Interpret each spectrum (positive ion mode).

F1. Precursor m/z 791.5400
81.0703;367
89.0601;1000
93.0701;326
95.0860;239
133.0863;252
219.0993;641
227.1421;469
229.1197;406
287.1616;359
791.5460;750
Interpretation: By mass alone: 133.0863 C6H13O3+, 95.0860 C7H11+, 93.0701 C7H9+, 89.0601 C4H9O2+, 81.0703 C6H9+. Possible markers: 133.0863 (polyethylene glycol unit), 89.0601 (polyethylene glycol unit). It comes off at 493 s.

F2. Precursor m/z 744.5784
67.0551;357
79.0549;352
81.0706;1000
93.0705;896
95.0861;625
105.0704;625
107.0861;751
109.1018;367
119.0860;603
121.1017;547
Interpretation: By mass alone: 121.1017 C9H13+, 119.0860 C9H11+, 109.1018 C8H13+, 107.0861 C8H11+, 105.0704 C8H9+, 95.0861 C7H11+, 93.0705 C7H9+. It comes off at 478 s.

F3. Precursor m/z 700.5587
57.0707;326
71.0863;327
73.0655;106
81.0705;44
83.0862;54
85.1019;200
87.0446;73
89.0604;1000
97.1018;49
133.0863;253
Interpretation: By mass alone: 133.0863 C6H13O3+, 89.0604 C4H9O2+, 87.0446 C4H7O2+, 83.0862 C6H11+. Possible markers: 133.0863 (polyethylene glycol unit), 89.0604 (polyethylene glycol unit). It comes off at 494 s.

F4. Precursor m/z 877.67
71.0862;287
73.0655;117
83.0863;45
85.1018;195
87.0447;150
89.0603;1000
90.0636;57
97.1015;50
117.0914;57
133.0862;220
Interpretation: By mass alone: 133.0862 C6H13O3+, 117.0914 C6H13O2+, 97.1015 C7H13+, 89.0603 C4H9O2+, 87.0447 C4H7O2+, 85.1018 C6H13+. Possible markers: 133.0862 (polyethylene glycol unit), 89.0603 (polyethylene glycol unit). It comes off at 484 s.

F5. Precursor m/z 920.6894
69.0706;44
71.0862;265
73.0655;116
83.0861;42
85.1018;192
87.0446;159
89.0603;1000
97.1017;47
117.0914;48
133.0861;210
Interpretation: By mass alone: 133.0861 C6H13O3+, 89.0603 C4H9O2+, 87.0446 C4H7O2+, 85.1018 C6H13+. Possible markers: 133.0861 (polyethylene glycol unit), 89.0603 (polyethylene glycol unit). It comes off at 483 s.

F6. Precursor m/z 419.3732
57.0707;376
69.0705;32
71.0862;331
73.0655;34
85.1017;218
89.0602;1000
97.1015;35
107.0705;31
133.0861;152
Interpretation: By mass alone: 133.0861 C6H13O3+, 89.0602 C4H9O2+, 85.1017 C6H13+. Possible markers: 133.0861 (polyethylene glycol unit), 89.0602 (polyethylene glycol unit). It comes off at 492 s.

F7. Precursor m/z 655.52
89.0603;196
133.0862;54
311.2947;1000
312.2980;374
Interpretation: Ion formula probably C34H72NO10+. The selected precursor is its M+1 isotope peak. Estimated probability 0.58. It comes off at 498 s.

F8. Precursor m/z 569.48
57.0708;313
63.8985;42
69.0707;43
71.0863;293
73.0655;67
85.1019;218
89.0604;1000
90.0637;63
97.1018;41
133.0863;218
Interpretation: Ion C30H66NO8+, likely [M+NH4]+ of C30H62O8; structure open. The selected precursor is its M+1 isotope peak. Estimated probability 0.83. It comes off at 490 s.

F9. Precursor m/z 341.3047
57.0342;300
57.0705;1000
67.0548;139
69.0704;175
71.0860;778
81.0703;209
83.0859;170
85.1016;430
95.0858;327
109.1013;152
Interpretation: By mass alone: 109.1013 C8H13+, 95.0858 C7H11+, 85.1016 C6H13+, 83.0859 C6H11+, 81.0703 C6H9+, 71.0860 C5H11+, 69.0704 C5H9+, 67.0548 C5H7+. It comes off at 482 s.

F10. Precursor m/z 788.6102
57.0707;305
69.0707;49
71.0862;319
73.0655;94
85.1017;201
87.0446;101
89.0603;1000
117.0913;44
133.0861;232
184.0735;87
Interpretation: By mass alone: 133.0861 C6H13O3+, 89.0603 C4H9O2+, 87.0446 C4H7O2+, 85.1017 C6H13+. Possible markers: 133.0861 (polyethylene glycol unit), 89.0603 (polyethylene glycol unit). It comes off at 489 s.

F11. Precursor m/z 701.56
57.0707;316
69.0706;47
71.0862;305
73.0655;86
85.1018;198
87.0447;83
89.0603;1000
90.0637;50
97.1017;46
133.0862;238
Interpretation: Ion C36H78NO11+, likely [M+NH4]+ of C36H74O11; structure open. Class: Organooxygen compounds. The selected precursor is its M+1 isotope peak. Estimated probability 0.89. It comes off at 487 s.

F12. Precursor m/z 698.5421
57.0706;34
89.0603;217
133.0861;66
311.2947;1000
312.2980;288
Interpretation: By mass alone: 133.0861 C6H13O3+, 89.0603 C4H9O2+. Possible markers: 89.0603 (polyethylene glycol unit). It comes off at 498 s.

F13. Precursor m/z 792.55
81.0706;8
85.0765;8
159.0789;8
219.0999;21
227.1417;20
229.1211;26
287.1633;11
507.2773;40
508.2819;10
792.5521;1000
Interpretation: By mass alone: 85.0765 C4H9N2+. It comes off at 496 s.

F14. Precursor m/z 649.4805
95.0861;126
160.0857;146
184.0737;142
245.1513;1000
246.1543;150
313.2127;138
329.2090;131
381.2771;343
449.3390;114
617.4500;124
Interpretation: By mass alone: 95.0861 C7H11+. It comes off at 493 s.

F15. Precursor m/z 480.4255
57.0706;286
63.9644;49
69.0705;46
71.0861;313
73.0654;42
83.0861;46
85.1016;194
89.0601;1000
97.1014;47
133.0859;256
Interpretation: By mass alone: 133.0859 C6H13O3+, 89.0601 C4H9O2+, 85.1016 C6H13+, 71.0861 C5H11+. Possible markers: 133.0859 (polyethylene glycol unit), 89.0601 (polyethylene glycol unit). It comes off at 491 s.

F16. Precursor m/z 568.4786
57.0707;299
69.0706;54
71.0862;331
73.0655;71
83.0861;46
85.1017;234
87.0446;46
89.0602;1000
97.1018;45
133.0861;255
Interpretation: By mass alone: 133.0861 C6H13O3+, 89.0602 C4H9O2+, 85.1017 C6H13+. Possible markers: 133.0861 (polyethylene glycol unit), 89.0602 (polyethylene glycol unit). It comes off at 493 s.

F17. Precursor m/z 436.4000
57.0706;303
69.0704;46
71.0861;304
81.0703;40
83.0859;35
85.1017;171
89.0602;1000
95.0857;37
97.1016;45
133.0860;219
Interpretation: By mass alone: 133.0860 C6H13O3+, 89.0602 C4H9O2+, 85.1017 C6H13+, 71.0861 C5H11+. Possible markers: 133.0860 (polyethylene glycol unit), 89.0602 (polyethylene glycol unit). It comes off at 492 s.

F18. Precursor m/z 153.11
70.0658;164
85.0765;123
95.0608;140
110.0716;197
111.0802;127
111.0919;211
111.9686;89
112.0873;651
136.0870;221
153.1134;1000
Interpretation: By mass alone: 85.0765 C4H9N2+, 70.0658 C4H8N+. Possible markers: 70.0658 (proline immonium). It comes off at 478 s.

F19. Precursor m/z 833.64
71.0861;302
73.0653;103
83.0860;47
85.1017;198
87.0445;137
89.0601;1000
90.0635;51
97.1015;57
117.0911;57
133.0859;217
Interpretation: Tentatively CCCCCCCCCCCCCCCCOCCOCCOCCOCCOCCOCCOCCOCCOCCOCCOCCOCCOCCO or a related isomer (C42H86O14, [M+NH4]+). The selected precursor is its M+1 isotope peak. Estimated probability 0.52. It comes off at 485 s.

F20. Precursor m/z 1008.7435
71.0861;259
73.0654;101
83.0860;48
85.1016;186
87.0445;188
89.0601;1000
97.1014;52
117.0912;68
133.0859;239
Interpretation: By mass alone: 133.0859 C6H13O3+, 117.0912 C6H13O2+, 97.1014 C7H13+, 89.0601 C4H9O2+, 87.0445 C4H7O2+, 85.1016 C6H13+, 73.0654 C4H9O+, 71.0861 C5H11+. Possible markers: 133.0859 (polyethylene glycol unit), 89.0601 (polyethylene glycol unit). It comes off at 481 s.

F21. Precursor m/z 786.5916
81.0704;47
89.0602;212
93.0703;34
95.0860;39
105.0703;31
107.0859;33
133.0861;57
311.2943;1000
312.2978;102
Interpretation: By mass alone: 133.0861 C6H13O3+, 89.0602 C4H9O2+. Possible markers: 89.0602 (polyethylene glycol unit). It comes off at 496 s.

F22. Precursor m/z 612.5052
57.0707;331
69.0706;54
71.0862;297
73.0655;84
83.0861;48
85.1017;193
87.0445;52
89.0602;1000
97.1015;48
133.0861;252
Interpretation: By mass alone: 133.0861 C6H13O3+, 89.0602 C4H9O2+, 87.0445 C4H7O2+, 85.1017 C6H13+. Possible markers: 133.0861 (polyethylene glycol unit), 89.0602 (polyethylene glycol unit). It comes off at 492 s.

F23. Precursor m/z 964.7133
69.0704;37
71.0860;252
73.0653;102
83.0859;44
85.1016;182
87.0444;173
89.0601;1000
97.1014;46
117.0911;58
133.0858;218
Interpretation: By mass alone: 133.0858 C6H13O3+, 117.0911 C6H13O2+, 89.0601 C4H9O2+, 87.0444 C4H7O2+, 85.1016 C6H13+, 73.0653 C4H9O+, 71.0860 C5H11+. Possible markers: 133.0858 (polyethylene glycol unit), 89.0601 (polyethylene glycol unit). It comes off at 482 s.

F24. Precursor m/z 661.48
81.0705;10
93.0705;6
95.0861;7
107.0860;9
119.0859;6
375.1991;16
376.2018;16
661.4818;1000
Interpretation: Ion formula probably C34H68NaO10+. The selected precursor is its M+2 isotope peak. Estimated probability 0.51. It comes off at 498 s.

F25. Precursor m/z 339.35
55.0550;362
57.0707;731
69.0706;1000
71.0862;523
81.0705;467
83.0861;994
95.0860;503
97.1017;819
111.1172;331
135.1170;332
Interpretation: By mass alone: 135.1170 C10H15+, 111.1172 C8H15+, 97.1017 C7H13+, 95.0860 C7H11+, 83.0861 C6H11+, 81.0705 C6H9+. It comes off at 503 s.

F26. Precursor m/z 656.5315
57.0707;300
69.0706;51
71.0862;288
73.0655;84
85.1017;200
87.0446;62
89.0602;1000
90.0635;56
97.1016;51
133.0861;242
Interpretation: By mass alone: 133.0861 C6H13O3+, 97.1016 C7H13+, 89.0602 C4H9O2+, 87.0446 C4H7O2+, 85.1017 C6H13+. Possible markers: 133.0861 (polyethylene glycol unit), 89.0602 (polyethylene glycol unit). It comes off at 488 s.

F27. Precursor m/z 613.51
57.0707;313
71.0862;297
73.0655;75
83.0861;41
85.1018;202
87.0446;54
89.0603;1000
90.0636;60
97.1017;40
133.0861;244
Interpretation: Ion C32H70NO9+, likely [M+NH4]+ of C32H66O9; structure open. The selected precursor is its M+1 isotope peak. Estimated probability 0.75. It comes off at 489 s.

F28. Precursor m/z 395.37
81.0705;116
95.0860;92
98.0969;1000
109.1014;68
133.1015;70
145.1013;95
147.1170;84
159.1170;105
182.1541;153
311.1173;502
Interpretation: By mass alone: 159.1170 C12H15+, 147.1170 C11H15+, 145.1013 C11H13+, 133.1015 C10H13+, 109.1014 C8H13+, 98.0969 C6H12N+, 95.0860 C7H11+, 81.0705 C6H9+. It comes off at 477 s.

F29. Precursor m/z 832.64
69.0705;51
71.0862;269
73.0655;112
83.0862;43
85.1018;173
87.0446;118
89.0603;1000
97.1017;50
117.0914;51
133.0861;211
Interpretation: By mass alone: 133.0861 C6H13O3+, 117.0914 C6H13O2+, 89.0603 C4H9O2+, 87.0446 C4H7O2+, 85.1018 C6H13+. Possible markers: 133.0861 (polyethylene glycol unit), 89.0603 (polyethylene glycol unit). It comes off at 488 s.

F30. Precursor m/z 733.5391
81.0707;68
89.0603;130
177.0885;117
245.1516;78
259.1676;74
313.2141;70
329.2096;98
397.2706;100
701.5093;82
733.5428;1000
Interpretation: By mass alone: 89.0603 C4H9O2+. Possible markers: 89.0603 (polyethylene glycol unit). It comes off at 492 s.

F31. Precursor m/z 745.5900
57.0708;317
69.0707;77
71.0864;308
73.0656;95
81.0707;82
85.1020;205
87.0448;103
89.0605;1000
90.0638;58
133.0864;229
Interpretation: By mass alone: 133.0864 C6H13O3+. Possible markers: 133.0864 (polyethylene glycol unit). It comes off at 486 s.

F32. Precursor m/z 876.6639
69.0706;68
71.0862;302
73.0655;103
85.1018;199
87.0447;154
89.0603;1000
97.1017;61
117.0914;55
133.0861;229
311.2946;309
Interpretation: By mass alone: 133.0861 C6H13O3+, 117.0914 C6H13O2+, 97.1017 C7H13+, 89.0603 C4H9O2+, 87.0447 C4H7O2+, 85.1018 C6H13+. Possible markers: 133.0861 (polyethylene glycol unit), 89.0603 (polyethylene glycol unit). It comes off at 488 s.

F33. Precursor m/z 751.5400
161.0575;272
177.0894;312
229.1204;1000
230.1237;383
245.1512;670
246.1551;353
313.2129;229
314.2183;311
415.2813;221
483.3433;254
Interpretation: No annotation. It comes off at 478 s.

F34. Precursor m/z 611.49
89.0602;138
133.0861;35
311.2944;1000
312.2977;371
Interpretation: Ion formula probably C32H68NO9+. The selected precursor is its M+1 isotope peak. Estimated probability 0.57. It comes off at 499 s.

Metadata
Organism or sample type: Euphorbiaceae
Acquired on: Q-Exactive Plus
Preparation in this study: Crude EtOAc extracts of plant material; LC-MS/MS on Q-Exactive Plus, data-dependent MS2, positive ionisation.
Setting: New Caledonia
Material: plant crude extract
Extract: ethyl acetate
Method: Q-Exactive Plus, ddMS2, positive mode
Data set: New Caledonian Euphorbiaceae part2
